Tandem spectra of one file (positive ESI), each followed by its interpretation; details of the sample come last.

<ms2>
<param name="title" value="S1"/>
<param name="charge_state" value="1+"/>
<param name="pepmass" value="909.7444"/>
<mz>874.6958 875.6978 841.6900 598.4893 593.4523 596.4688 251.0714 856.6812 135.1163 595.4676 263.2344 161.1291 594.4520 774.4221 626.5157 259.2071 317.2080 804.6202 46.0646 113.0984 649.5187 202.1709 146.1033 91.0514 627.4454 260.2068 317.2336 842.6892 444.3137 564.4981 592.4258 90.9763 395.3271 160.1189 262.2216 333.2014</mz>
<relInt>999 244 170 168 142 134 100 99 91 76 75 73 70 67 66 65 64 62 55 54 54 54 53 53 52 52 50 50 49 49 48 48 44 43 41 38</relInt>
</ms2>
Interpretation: Low-mass fragments fit 135.1163 C10H15+, 46.0646 C2H8N+.

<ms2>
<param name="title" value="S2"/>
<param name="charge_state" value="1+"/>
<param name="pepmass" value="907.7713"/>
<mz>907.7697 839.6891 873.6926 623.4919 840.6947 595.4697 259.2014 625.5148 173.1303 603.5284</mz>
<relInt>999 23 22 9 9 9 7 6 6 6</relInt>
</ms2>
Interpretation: Best ion formula, uncertain: C57H104NaO6+.

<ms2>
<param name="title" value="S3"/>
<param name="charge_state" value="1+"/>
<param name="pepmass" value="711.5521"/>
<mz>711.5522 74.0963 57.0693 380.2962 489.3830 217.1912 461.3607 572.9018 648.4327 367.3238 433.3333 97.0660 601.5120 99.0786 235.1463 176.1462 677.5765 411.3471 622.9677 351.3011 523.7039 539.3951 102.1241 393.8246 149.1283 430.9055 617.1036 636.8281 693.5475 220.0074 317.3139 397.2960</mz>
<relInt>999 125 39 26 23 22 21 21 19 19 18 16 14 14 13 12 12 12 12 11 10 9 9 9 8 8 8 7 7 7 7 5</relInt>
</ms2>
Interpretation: Low-mass fragments fit 149.1283 C6H17N2O2+, 74.0963 C4H12N+, 57.0693 C4H9+.

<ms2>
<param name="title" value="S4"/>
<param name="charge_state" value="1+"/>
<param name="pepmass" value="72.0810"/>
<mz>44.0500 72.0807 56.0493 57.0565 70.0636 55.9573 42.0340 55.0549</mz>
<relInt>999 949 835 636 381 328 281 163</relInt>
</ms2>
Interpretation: Best ion formula, uncertain: C4H10N+. Possibly formed in the source.
Peak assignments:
  42.0340 C2H4N+
  44.0500 C2H6N+
  55.0549 C4H7+
  56.0493 C3H6N+
  72.0807 precursor

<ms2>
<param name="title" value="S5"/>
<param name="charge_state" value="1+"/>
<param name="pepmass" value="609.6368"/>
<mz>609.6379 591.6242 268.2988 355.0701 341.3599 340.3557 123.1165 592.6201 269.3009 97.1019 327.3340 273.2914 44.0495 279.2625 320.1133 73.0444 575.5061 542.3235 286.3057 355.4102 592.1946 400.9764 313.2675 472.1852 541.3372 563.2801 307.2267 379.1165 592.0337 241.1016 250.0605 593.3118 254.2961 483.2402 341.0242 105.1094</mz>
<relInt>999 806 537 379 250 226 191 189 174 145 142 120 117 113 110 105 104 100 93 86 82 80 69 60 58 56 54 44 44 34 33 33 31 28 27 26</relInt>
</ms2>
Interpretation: Low-mass fragments fit 123.1165 C9H15+, 44.0495 C2H6N+.

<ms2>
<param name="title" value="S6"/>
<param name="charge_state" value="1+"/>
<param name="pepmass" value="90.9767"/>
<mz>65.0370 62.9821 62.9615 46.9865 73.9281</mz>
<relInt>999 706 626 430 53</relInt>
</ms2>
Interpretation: Reads as inorganic or metal-containing ion.

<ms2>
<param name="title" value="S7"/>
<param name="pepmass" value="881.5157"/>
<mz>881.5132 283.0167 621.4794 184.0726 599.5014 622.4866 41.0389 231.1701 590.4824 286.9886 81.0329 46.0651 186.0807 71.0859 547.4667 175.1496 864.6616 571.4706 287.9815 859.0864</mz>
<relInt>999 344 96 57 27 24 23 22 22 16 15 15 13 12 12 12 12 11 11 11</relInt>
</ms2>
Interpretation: Best ion formula, uncertain: C45H79NaO13P+.

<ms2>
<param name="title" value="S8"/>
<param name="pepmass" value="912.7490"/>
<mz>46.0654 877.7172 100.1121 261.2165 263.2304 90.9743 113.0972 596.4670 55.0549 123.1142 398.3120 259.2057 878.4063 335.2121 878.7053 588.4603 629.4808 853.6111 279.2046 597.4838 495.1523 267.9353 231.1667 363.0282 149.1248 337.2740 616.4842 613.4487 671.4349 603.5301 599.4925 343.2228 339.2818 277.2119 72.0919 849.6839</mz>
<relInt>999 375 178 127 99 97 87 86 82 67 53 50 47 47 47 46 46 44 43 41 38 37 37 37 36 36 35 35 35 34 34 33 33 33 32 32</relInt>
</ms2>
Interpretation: Low-mass fragments fit 100.1121 C6H14N+, 46.0654 C2H8N+.

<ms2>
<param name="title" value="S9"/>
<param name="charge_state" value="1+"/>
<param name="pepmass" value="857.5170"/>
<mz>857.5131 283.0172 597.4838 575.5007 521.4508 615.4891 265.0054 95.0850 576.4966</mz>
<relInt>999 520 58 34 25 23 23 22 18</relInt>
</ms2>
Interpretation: Ion formula C43H79NaO13P+; adduct and structure open.

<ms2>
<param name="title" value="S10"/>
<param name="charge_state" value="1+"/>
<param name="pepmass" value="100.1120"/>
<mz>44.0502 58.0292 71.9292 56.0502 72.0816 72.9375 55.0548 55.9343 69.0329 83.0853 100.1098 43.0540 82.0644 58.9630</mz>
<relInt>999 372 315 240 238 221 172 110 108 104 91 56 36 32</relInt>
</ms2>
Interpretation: Best ion formula, uncertain: C6H14N+. This spectrum alone may not be enough to confirm it.
Ranked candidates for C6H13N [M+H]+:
  CC1CCCCN1 0.09
  Cyclohexylamine, NC1CCCCC1 0.05
  other 0.86
Peak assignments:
  43.0540 C3H7+
  44.0502 C2H6N+
  55.0548 C4H7+
  56.0502 C3H6N+
  72.0816 C4H10N+
  83.0853 C6H11+

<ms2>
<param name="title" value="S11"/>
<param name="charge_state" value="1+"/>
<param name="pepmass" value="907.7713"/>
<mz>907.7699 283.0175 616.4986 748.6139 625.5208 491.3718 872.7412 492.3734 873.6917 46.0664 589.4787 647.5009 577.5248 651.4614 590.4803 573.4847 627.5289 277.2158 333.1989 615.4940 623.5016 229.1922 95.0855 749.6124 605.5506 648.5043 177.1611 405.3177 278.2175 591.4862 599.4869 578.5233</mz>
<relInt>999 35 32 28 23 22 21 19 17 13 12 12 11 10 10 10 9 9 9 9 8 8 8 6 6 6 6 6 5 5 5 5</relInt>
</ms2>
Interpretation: Best ion formula, uncertain: C57H104NaO6+. This spectrum alone may not be enough to confirm it.

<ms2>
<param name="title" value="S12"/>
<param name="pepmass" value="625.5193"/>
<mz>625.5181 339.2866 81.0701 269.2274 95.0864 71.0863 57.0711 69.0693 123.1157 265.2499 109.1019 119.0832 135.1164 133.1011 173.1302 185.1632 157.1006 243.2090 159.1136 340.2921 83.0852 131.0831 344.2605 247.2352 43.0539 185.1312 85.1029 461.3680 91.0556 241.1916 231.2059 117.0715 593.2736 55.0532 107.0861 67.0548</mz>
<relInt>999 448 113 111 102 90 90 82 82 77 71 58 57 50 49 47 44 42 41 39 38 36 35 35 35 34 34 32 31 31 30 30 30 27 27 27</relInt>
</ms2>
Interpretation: Best ion formula, uncertain: C41H69O4+.

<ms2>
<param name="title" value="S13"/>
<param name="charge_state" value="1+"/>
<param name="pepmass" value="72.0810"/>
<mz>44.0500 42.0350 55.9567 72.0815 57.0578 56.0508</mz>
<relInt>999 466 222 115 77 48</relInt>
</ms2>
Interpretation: Best ion formula, uncertain: C4H10N+. This spectrum alone may not be enough to confirm it.
Peak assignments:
  44.0500 C2H6N+
  72.0815 precursor

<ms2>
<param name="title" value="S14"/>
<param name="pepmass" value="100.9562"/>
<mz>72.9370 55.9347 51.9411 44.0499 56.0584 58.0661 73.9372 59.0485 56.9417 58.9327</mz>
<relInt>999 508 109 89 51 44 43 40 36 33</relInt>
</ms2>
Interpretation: Reads as inorganic or metal-containing ion.

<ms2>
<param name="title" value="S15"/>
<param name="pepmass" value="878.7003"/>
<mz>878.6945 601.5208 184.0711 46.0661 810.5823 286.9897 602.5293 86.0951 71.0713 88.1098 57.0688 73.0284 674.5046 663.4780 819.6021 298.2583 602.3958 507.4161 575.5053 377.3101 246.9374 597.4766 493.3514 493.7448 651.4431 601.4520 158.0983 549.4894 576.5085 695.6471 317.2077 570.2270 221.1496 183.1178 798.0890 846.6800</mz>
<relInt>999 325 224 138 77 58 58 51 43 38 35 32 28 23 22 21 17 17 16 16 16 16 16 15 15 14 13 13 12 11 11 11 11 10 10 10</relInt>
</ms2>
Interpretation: Best ion formula, uncertain: C52H97NO7P+.

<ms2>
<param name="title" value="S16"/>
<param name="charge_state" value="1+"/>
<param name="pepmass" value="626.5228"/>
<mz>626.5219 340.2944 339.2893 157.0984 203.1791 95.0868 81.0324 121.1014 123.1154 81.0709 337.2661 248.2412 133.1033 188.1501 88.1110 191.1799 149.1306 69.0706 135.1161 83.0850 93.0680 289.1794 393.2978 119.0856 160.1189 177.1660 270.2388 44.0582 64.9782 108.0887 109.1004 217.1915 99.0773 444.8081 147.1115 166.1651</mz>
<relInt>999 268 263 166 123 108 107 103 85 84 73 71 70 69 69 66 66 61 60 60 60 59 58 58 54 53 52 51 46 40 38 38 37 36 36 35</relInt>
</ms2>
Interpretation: Low-mass fragments fit 135.1161 C10H15+, 121.1014 C9H13+, 119.0856 C9H11+, 83.0850 C6H11+.

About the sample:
Source: Homo sapiens
Mass spectrometer: 6545 Q-TOF LC/MS
Study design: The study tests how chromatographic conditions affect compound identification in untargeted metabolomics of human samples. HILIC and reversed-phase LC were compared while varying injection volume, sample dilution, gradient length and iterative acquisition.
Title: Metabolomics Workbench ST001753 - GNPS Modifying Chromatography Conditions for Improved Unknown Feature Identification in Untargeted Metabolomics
Tags: GNPS
Accession: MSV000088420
